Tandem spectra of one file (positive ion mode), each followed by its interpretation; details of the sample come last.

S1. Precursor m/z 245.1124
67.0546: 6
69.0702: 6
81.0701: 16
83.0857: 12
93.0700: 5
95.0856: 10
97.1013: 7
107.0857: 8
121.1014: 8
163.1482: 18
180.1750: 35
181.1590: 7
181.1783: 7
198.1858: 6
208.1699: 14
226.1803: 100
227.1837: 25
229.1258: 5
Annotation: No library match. Formula: undetermined. Fragments with one fitting formula: 107.0857 C8H11+, 93.0700 C7H9+, 83.0857 C6H11+, 81.0701 C6H9+, 69.0702 C5H9+, 67.0546 C5H7+. RT 3.8 min.

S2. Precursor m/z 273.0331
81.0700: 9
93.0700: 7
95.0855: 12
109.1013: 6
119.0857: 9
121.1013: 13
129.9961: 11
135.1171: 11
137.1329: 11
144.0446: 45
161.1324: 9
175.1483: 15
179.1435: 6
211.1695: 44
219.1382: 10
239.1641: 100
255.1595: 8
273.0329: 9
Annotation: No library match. Formula: undetermined. RT 3.9 min.

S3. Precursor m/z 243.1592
81.0700: 24 (C6H9+ loss of C7H14O4)
83.0857: 11 (C6H11+ loss of C7H12O4)
95.0856: 35 (C7H11+ loss of C6H12O4)
105.0700: 13 (C8H9+ loss of C5H14O4)
119.0858: 24 (C9H11+ loss of C4H12O4)
121.1014: 10 (C9H13+ loss of C4H10O4)
123.0807: 18 (C8H11O+ loss of C5H12O3)
133.1015: 20 (C10H13+ loss of C3H10O4)
135.1172: 13 (C10H15+ loss of C3H8O4)
137.1329: 16 (C10H17+ loss of C3H6O4)
161.1325: 93 (C12H17+ loss of CH6O4)
162.1358: 13
171.1169: 20 (C13H15+ loss of H8O4)
179.1433: 48 (C12H19O+ loss of CH2O2 + H2O)
189.1278: 29 (C13H17O+ loss of 3 H2O)
207.1383: 14 (C13H19O2+ loss of 2 H2O)
225.1485: 18 (C13H21O3+ loss of H2O)
243.1591: 100 (C13H23O4+ precursor)
Annotation: C13H23O4+; most likely C13H22O4 as [M+H]+. No structure assigned. Likely class: Fatty Acyls. (p = 0.96). RT 3.9 min.

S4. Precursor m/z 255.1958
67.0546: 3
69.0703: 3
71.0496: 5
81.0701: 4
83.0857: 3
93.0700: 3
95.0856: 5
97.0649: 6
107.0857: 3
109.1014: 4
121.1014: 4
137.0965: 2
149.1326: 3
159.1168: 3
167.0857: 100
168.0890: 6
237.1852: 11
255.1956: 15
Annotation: C15H27O3+; most likely C15H26O3 as [M+H]+. No structure assigned. Some main peaks are unassigned, so the spectrum may be mixed. RT 4.0 min.

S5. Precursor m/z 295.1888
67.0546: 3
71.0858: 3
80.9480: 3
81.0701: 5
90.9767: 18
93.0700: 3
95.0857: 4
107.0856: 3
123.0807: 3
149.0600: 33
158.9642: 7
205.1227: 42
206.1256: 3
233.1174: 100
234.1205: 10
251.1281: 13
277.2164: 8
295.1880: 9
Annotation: Tentative composition C20H24NO+. The selected precursor is its M+1 isotope peak. RT 4.0 min.

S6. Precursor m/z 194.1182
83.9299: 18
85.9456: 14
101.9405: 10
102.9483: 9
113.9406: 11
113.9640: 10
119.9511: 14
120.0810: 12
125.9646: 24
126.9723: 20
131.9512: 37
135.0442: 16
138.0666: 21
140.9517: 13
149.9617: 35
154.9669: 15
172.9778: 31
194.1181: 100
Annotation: Reads as inorganic or metal-containing ion. (p = 0.80). RT 4.0 min.

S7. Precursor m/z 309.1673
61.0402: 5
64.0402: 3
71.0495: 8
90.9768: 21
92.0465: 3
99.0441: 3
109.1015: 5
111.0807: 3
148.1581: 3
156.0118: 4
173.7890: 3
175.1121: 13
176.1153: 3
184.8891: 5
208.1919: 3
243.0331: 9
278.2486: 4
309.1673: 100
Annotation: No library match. Formula: undetermined. Fragments with one fitting formula: 111.0807 C7H11O+, 109.1015 C8H13+, 99.0441 C5H7O2+, 71.0495 C4H7O+. RT 4.1 min.

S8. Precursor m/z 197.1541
55.0548: 11 (C4H7+ loss of C8H14O2)
67.0546: 14 (C5H7+ loss of C7H14O2)
69.0703: 36 (C5H9+ loss of C7H12O2)
81.0701: 43 (C6H9+ loss of C6H12O2)
83.0857: 28 (C6H11+ loss of C6H10O2)
93.0699: 16 (C7H9+ loss of C5H12O2)
95.0856: 100 (C7H11+ loss of C5H10O2)
97.0650: 9 (C6H9O+ loss of C6H12O)
106.9921: 28
109.1014: 40 (C8H13+ loss of C4H8O2)
115.9644: 19
121.1014: 23 (C9H13+ loss of C3H8O2)
125.0028: 25
126.9557: 42
133.9506: 12
153.1389: 11
156.9661: 9
158.0029: 34
Annotation: Tentative composition C12H21O2+. (p = 0.82). RT 4.1 min.

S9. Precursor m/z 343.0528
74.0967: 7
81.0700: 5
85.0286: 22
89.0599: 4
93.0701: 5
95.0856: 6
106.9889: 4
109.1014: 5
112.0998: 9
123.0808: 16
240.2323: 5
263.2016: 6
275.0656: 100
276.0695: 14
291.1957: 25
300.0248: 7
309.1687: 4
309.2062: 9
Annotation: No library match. Formula: undetermined. Fragments with one fitting formula: 123.0808 C8H11O+, 109.1014 C8H13+, 95.0856 C7H11+, 85.0286 C4H5O2+, 81.0700 C6H9+, 74.0967 C4H12N+. RT 4.3 min.

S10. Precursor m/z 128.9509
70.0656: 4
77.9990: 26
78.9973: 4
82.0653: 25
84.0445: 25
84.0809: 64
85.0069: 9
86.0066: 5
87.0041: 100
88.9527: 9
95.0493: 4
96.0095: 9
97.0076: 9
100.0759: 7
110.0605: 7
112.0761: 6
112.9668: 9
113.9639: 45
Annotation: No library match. Formula: undetermined. RT 4.3 min.

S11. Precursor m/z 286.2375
69.0338: 11 (C4H5O+)
69.0703: 12 (C5H9+)
81.0701: 26 (C6H9+)
83.0857: 12 (C6H11+)
95.0856: 32 (C7H11+ loss of C9H21NO3)
97.0649: 16 (C6H9O+ loss of C10H23NO2)
97.1013: 16 (C7H13+ loss of C9H19NO3)
99.9481: 16
109.1014: 100 (C8H13+ loss of C8H19NO3)
113.0598: 44 (C6H9O2+ loss of C10H23NO)
116.9509: 17
121.1015: 18 (C9H13+ loss of C7H19NO3)
135.1172: 12 (C10H15+ loss of C6H17NO3)
143.9982: 17
173.1175: 29 (C9H17O3+ loss of C7H15N)
215.1791: 11 (C16H23+ loss of H9NO3)
251.2004: 29 (C16H27O2+ loss of H2O + NH3)
253.1806: 35
Annotation: Tentative composition C16H32NO3+. (p = 0.54). RT 4.3 min.

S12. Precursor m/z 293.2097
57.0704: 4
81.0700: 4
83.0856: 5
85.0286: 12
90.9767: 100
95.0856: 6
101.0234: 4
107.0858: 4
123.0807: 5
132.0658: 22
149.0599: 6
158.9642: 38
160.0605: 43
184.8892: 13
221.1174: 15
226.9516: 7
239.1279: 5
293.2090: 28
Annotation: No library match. Formula: undetermined. Fragments with one fitting formula: 123.0807 C8H11O+, 95.0856 C7H11+, 85.0286 C4H5O2+, 83.0856 C6H11+. RT 4.7 min.

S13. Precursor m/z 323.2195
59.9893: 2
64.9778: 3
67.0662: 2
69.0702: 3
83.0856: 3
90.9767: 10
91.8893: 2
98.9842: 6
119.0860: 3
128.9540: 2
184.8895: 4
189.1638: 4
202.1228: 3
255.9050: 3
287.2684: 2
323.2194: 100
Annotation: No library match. Formula: undetermined. Fragments with one fitting formula: 119.0860 C9H11+, 83.0856 C6H11+, 69.0702 C5H9+. RT 4.8 min.

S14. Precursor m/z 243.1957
55.0548: 20 (C4H7+ loss of C10H20O3)
69.0702: 34 (C5H9+ loss of C9H18O3)
81.0700: 31 (C6H9+ loss of C8H18O3)
83.0856: 51 (C6H11+ loss of C8H16O3)
95.0856: 75 (C7H11+ loss of C7H16O3)
97.1012: 17 (C7H13+ loss of C7H14O3)
107.0858: 22 (C8H11+ loss of C6H16O3)
109.1014: 74 (C8H13+ loss of C6H14O3)
121.1014: 41 (C9H13+ loss of C5H14O3)
123.1171: 47 (C9H15+ loss of C5H12O3)
135.1171: 48
149.1328: 42 (C11H17+ loss of C3H10O3)
151.1484: 58 (C11H19+ loss of C3H8O3)
184.8893: 15
191.1798: 100
226.0815: 15
227.2005: 60
243.1959: 15 (C14H27O3+ precursor)
Annotation: Ion formula C14H27O3+; adduct and structure open. (p = 0.99). RT 4.8 min.

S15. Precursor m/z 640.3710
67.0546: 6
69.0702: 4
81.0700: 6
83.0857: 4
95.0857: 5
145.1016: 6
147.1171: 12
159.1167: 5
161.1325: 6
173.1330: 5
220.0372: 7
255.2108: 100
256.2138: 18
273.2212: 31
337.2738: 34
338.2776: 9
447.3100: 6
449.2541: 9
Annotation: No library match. Formula: undetermined. Fragments with one fitting formula: 173.1330 C13H17+, 161.1325 C12H17+, 159.1167 C12H15+, 147.1171 C11H15+, 145.1016 C11H13+, 95.0857 C7H11+, 81.0700 C6H9+, 67.0546 C5H7+. RT 4.8 min.

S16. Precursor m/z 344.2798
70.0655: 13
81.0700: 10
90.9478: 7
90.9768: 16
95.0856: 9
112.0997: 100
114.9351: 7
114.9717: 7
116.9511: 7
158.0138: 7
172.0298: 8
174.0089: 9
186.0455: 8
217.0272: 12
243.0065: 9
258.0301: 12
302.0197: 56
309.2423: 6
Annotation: Tentative composition C19H38NO4+. Some main peaks are unassigned, so the spectrum may be mixed. RT 5.1 min.

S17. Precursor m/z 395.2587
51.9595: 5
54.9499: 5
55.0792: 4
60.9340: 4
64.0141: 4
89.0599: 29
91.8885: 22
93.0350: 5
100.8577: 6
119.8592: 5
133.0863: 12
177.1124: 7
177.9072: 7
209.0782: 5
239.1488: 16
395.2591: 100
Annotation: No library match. Formula: undetermined. Fragments with one fitting formula: 133.0863 C6H13O3+, 89.0599 C4H9O2+. Often a marker: 133.0863 (polyethylene glycol unit), 89.0599 (polyethylene glycol unit); isomers are possible. RT 5.3 min.

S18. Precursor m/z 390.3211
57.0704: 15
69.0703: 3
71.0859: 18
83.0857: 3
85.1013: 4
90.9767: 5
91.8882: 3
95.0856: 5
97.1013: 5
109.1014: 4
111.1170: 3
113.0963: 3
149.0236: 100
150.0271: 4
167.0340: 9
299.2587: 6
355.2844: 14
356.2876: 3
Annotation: C21H44NO5+; most likely C21H40O5 as [M+NH4]+. No structure assigned. RT 5.6 min.

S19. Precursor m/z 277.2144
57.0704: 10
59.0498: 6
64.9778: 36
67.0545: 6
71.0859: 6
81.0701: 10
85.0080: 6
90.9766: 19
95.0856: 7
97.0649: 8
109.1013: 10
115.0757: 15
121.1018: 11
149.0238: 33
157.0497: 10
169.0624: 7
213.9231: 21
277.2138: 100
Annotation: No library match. Formula: undetermined. Fragments with one fitting formula: 115.0757 C6H11O2+, 109.1013 C8H13+, 97.0649 C6H9O+, 95.0856 C7H11+, 81.0701 C6H9+, 71.0859 C5H11+, 67.0545 C5H7+, 57.0704 C4H9+. RT 5.7 min.

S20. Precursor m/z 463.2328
81.0702: 7 (C6H9+)
83.0856: 7 (C6H11+)
90.9768: 13
91.8884: 9
103.8792: 6
141.0186: 21 (C6H5O4+)
149.0598: 16 (C9H9O2+)
163.0753: 6 (C10H11O2+)
165.0912: 7 (C10H13O2+)
191.1071: 100 (C12H15O2+)
192.1106: 14
205.1227: 68 (C13H17O2+)
206.1259: 7
211.2121: 6
217.1223: 28 (C14H17O2+)
245.1539: 17 (C16H21O2+)
287.2006: 35 (C19H27O2+ loss of C6H8O6)
288.2042: 7
Annotation: Tentative composition C25H35O8+. (p = 0.85). RT 5.8 min.

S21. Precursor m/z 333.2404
56.0476: 5
58.0656: 4
85.0650: 5 (C5H9O+)
97.0649: 11 (C6H9O+)
97.8815: 4
101.0599: 9 (C5H9O2+)
111.0444: 4 (C6H7O2+)
113.0599: 6 (C6H9O2+)
128.9540: 9
184.8893: 5
253.1953: 5
333.2402: 100 (C19H34NaO3+ precursor)
Annotation: C19H34NaO3+; most likely C19H34O3 as [M+Na]+. No structure assigned. This ion alone may not settle the call. (p = 0.84). RT 6.0 min.

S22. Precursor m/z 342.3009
67.0546: 9 (C5H7+)
69.0703: 12 (C5H9+)
75.0263: 17
81.0701: 26 (C6H9+)
83.0857: 12 (C6H11+)
93.0368: 17
93.0700: 8 (C7H9+)
95.0857: 34 (C7H11+)
97.0649: 10 (C6H9O+)
109.1014: 22 (C8H13+)
112.0998: 8
121.1015: 26 (C9H13+)
123.1170: 9 (C9H15+)
135.1171: 13 (C10H15+)
289.2528: 22 (C20H33O+ loss of 2 H2O + NH3)
307.2634: 100 (C20H35O2+ loss of H2O + NH3)
308.2670: 24
325.2744: 26 (C20H37O3+ loss of NH3)
Annotation: C20H40NO3+; most likely C20H36O3 as [M+NH4]+. No structure assigned. (p = 0.83). RT 6.2 min.

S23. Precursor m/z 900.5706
71.0859: 8 (C5H11+)
86.0966: 80 (C5H12N+)
91.0544: 10 (C7H7+)
91.8879: 11
93.0701: 9 (C7H9+)
95.0855: 14 (C7H11+)
118.9191: 7
136.9162: 7
138.9152: 8
146.9820: 100 (C2H5NaO4P+)
166.8268: 8
168.1343: 7
184.0742: 10
240.9277: 7
295.3604: 7
509.8679: 8
775.6396: 9
873.4933: 8
Annotation: Tentative composition C49H84NNaO10P+. This ion alone may not settle the call. (p = 0.74). RT 6.5 min.

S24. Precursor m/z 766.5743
57.0340: 3
57.0704: 11 (C4H9+)
60.0812: 1
67.0545: 1
69.0702: 2
71.0732: 1
71.0858: 9 (C5H11+)
79.0544: 1
85.1013: 6 (C6H13+)
86.0965: 28 (C5H12N+)
95.0855: 2
125.0001: 4 (C2H6O4P+)
146.9821: 19
158.0879: 1
184.0737: 100 (C5H15NO4P+)
200.2177: 1
458.9814: 1
707.5003: 1
Annotation: Tentative composition C44H81NO7P+. Likely class: Glycerophospholipids. (p = 0.79). RT 6.6 min.

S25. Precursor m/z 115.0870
55.0548: 7 (C4H7+ loss of CH4N2O)
56.0500: 20 (C3H6N+ loss of C2H5NO)
58.0656: 7 (C3H8N+ loss of C2H3NO)
59.0371: 10
59.0609: 5 (C2H7N2+ loss of C3H4O)
60.0448: 7 (C2H6NO+ loss of C3H5N)
70.0655: 100 (C4H8N+ loss of CH3NO)
71.0607: 5 (C3H7N2+ loss of C2H4O)
72.0559: 7
72.0811: 46 (C4H10N+ loss of HNCO)
73.0763: 60 (C3H9N2+ loss of C2H2O)
74.0603: 8 (C3H8NO+ loss of C2H3N)
74.0968: 7
84.0641: 3
97.0761: 18 (C5H9N2+ loss of H2O)
98.0603: 4 (C5H8NO+ loss of NH3)
98.0965: 11
115.0868: 10 (C5H11N2O+ precursor)
Annotation: C5H11N2O+; most likely C5H10N2O as [M+H]+. No structure assigned. (p = 0.89). RT 7.2 min.

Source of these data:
Species: Homo sapiens
Acquired on: Q Exactive
Study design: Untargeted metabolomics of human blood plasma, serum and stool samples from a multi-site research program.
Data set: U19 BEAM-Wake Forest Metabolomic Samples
Keywords: Serum, Plasma, Fecal
